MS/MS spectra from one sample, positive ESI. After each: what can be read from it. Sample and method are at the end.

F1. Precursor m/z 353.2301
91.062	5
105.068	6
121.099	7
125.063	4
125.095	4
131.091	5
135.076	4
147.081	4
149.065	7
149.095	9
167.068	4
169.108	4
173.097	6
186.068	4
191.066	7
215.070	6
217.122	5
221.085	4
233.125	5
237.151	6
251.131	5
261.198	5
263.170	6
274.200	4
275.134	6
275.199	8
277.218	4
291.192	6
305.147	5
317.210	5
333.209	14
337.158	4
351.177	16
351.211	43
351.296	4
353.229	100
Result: Ion formula probably C18H34NaO5+. The call may need more than this one scan. RT = 183 s

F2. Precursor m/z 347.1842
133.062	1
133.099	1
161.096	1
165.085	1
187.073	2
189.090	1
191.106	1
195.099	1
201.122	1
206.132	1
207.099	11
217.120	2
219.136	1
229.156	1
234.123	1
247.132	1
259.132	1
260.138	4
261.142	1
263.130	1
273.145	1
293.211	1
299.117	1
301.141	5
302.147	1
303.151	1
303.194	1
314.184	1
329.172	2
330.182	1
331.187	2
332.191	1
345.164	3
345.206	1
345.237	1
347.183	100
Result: Ion formula probably C20H27O5+. A better scan would help confirm this. RT = 201 s.
Peaks: 161.096 C11H13O+; 189.090 C12H13O2+; 191.106 C12H15O2+; 195.099 C11H15O3+; 207.099 C12H15O3+; 219.136 C14H19O2+; 247.132 C15H19O3+; 259.132 C16H19O3+; 263.130 C15H19O4+; 301.141 C18H21O4+; 303.194 C19H27O3+; 329.172 C20H25O4+; 347.183 C20H27O5+ precursor

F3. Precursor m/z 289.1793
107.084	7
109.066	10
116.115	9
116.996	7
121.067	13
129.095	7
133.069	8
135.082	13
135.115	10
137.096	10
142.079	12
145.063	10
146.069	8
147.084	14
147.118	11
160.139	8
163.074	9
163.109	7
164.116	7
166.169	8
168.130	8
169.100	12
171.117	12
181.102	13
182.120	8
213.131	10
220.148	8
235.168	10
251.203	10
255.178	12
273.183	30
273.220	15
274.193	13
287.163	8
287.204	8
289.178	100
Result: Ion formula probably C18H25O3+. RT = 214 s

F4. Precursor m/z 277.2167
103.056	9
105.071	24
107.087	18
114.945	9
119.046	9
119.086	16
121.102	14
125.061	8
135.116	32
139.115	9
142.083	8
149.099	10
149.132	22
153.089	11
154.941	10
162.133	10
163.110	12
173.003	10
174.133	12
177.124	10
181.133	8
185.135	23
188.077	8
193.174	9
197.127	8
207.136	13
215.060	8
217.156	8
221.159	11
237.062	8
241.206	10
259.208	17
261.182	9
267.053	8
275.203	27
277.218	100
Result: Ion formula probably C18H29O2+. RT = 259 s

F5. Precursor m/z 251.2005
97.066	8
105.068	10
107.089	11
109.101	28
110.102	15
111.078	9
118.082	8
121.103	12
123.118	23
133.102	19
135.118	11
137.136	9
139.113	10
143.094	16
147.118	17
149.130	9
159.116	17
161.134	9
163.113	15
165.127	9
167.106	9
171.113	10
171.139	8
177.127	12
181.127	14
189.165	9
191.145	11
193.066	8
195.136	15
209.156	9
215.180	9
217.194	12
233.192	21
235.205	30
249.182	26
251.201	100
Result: Ion formula C16H27O2+; adduct and structure open. RT = 262 s.
Peaks: 97.066 C6H9O+; 105.068 C8H9+; 109.101 C8H13+; 121.103 C9H13+; 123.118 C9H15+; 133.102 C10H13+; 135.118 C10H15+; 139.113 C9H15O+; 147.118 C11H15+; 161.134 C12H17+; 163.113 C11H15O+; 165.127 C11H17O+; 167.106 C10H15O2+; 171.139 C10H19O2+; 177.127 C12H17O+; 189.165 C14H21+; 191.145 C13H19O+; 195.136 C12H19O2+; 215.180 C16H23+; 233.192 C16H25O+; 251.201 C16H27O2+ precursor

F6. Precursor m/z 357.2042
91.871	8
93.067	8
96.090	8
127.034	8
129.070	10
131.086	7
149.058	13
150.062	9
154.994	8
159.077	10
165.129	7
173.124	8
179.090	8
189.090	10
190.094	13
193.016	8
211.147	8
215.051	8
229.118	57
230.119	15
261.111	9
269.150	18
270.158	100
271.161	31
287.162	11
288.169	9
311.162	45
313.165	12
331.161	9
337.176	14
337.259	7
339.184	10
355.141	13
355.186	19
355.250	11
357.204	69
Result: Ion formula probably C20H30NaO4+. A better scan would help confirm this. RT = 302 s.
Peaks: 129.070 C10H9+; 131.086 C10H11+; 159.077 C9H12NaO+; 229.118 C13H18NaO2+; 311.162 C18H24NaO3+; 357.204 C20H30NaO4+ precursor

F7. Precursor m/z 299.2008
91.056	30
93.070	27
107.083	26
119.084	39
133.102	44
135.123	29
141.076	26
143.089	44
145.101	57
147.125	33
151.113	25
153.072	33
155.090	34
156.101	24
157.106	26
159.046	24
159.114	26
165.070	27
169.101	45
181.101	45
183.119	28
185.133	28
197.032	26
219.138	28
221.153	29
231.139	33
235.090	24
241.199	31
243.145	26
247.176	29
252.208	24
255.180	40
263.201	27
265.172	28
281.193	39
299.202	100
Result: Ion formula probably C20H27O2+. Much of the strong signal is not assigned to this ion. RT = 302 s

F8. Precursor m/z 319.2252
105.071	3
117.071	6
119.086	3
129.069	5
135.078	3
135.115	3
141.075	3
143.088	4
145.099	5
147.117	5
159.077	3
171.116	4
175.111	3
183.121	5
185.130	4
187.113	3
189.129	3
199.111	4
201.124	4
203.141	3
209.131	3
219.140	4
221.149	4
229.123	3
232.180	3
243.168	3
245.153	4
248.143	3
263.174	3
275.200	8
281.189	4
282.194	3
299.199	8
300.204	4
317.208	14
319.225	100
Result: Ion formula probably C20H31O3+. RT = 311 s.
Peaks: 105.071 C8H9+; 117.071 C9H9+; 119.086 C9H11+; 129.069 C10H9+; 135.115 C10H15+; 145.099 C11H13+; 147.117 C11H15+; 171.116 C13H15+; 175.111 C12H15O+; 187.113 C13H15O+; 189.129 C13H17O+; 203.141 C14H19O+; 219.140 C14H19O2+; 245.153 C16H21O2+; 275.200 C18H27O2+; 319.225 C20H31O3+ precursor

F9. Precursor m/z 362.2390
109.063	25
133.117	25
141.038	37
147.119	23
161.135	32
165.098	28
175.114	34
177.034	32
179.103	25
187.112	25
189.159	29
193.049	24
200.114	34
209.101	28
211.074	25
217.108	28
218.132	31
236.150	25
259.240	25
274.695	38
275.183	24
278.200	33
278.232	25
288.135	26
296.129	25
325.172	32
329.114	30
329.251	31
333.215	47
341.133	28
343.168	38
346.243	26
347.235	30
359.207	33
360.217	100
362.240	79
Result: Ion formula probably C20H34NaO4+. The selected precursor is its M+1 isotope peak. RT = 312 s

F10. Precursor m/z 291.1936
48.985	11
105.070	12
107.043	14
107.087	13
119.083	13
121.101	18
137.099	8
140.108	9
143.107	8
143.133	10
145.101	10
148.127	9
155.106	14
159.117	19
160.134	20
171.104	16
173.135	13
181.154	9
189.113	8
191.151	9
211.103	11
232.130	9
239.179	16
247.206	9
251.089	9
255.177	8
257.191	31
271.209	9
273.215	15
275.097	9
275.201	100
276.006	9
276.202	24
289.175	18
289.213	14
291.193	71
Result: Ion formula probably C16H28NaO3+. Another ion of the same compound would help confirm this. RT = 316 s

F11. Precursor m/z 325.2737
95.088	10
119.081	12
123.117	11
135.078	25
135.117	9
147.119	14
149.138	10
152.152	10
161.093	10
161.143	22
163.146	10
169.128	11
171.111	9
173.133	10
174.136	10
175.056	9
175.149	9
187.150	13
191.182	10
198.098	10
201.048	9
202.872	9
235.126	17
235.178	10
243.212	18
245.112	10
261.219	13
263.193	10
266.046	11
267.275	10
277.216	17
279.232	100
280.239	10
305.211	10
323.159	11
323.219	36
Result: Ion formula probably C20H37O3+. Much of the strong signal is not assigned to this ion. RT = 326 s

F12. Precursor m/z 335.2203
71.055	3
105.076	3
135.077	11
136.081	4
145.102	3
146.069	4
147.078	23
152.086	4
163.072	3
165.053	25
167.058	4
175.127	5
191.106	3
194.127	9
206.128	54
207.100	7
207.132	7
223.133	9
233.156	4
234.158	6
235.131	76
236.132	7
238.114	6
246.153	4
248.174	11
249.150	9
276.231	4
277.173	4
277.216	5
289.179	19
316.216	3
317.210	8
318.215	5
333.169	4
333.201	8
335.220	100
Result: C18H32NaO4+; most likely C18H32O4 as [M+Na]+. No structure assigned. A better scan would help confirm this. RT = 333 s.
Peaks: 135.077 C7H12NaO+; 145.102 C11H13+; 147.078 C8H12NaO+; 163.072 C8H12NaO2+; 165.053 C7H10NaO3+; 191.106 C10H16NaO2+; 207.100 C10H16NaO3+; 233.156 C15H21O2+; 235.131 C12H20NaO3+; 289.179 C16H26NaO3+; 317.210 C18H30NaO3+; 335.220 C18H32NaO4+ precursor

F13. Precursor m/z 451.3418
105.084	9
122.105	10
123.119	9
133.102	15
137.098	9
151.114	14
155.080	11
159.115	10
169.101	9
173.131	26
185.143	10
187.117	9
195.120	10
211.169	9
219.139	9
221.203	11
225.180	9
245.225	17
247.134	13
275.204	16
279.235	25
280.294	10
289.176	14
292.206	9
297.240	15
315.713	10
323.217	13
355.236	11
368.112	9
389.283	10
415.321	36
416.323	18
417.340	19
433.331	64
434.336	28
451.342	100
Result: Ion formula probably C27H47O5+. RT = 388 s.
Peaks: 133.102 C10H13+; 137.098 C9H13O+; 159.115 C12H15+; 169.101 C13H13+; 173.131 C13H17+; 211.169 C13H23O2+; 219.139 C14H19O2+; 245.225 C18H29+; 247.134 C15H19O3+; 279.235 C18H31O2+; 297.240 C18H33O3+; 415.321 C27H43O3+; 433.331 C27H45O4+; 451.342 C27H47O5+ precursor
Structure candidates, most likely first: Herbasterol, CC(C)CCCC(C)C1CCC(C2CC(O)C3CC(O)C(O)CC3(CO)C2=O)C1(C)CCO as [M+H-H2O]+ (0.09); COCCOC(=O)CCC(C)C1CCC2C3C(O)CC4CC(O)CCC4(C)C3CCC12C as [M+H]+ (0.04); COCCOC(=O)CCC(C)C1CCC2C3CCC4CC(O)CCC4(C)C3CC(O)C12C as [M+H]+ (0.03); something else (0.84)

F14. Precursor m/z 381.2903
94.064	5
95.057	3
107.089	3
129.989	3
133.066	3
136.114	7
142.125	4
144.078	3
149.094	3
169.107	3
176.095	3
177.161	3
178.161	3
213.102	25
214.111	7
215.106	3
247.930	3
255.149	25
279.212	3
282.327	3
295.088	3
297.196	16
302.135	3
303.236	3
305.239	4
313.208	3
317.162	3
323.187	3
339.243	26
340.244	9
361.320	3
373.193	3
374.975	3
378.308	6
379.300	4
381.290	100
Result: Ion formula probably C25H37N2O+. RT = 402 s.
Peaks: 94.064 C6H8N+; 133.066 C9H9O+; 213.102 C13H13N2O+; 255.149 C16H19N2O+; 279.212 C21H27+; 297.196 C19H25N2O+; 339.243 C22H31N2O+; 381.290 C25H37N2O+ precursor

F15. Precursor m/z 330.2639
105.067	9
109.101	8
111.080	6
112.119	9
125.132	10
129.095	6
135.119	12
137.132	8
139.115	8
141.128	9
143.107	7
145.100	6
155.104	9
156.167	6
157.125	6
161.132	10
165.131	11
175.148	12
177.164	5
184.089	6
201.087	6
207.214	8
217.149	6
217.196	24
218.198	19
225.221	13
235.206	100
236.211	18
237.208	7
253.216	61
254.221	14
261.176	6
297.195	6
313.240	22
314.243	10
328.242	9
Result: Ion formula probably C18H36NO4+. RT = 415 s.
Peaks: 109.101 C8H13+; 111.080 C7H11O+; 125.132 C9H17+; 137.132 C10H17+; 141.128 C9H17O+; 143.107 C8H15O2+; 145.100 C11H13+; 161.132 C12H17+; 175.148 C13H19+; 177.164 C13H21+; 217.196 C16H25+; 225.221 C15H29O+; 235.206 C16H27O+; 253.216 C16H29O2+; 313.240 C18H33O4+
Structure candidates for C18H32O4 [M+NH4]+, most likely first: CCCCCCCCCCC(OC(C)=O)C1CCCC(=O)O1 (0.15); CC(=O)OCCC1C(C)(O)CCC2C(C)(CO)CCCC12C (0.09); something else (0.76)

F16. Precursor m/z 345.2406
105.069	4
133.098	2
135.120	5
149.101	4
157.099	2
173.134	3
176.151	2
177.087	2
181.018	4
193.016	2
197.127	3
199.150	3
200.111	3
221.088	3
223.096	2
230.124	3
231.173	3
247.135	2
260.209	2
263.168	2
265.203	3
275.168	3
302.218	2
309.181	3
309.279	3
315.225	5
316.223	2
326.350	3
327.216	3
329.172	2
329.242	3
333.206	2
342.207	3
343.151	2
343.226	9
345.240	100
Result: Ion formula probably C22H33O3+. A better scan would help confirm this. RT = 431 s

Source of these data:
Organism: Cyanobacteria
MS platform: maXis
Preparation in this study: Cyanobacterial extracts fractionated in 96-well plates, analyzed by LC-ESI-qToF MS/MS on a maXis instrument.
Method: LC-ESI-qToF MS/MS, maXis
Study: Cyanobacteria
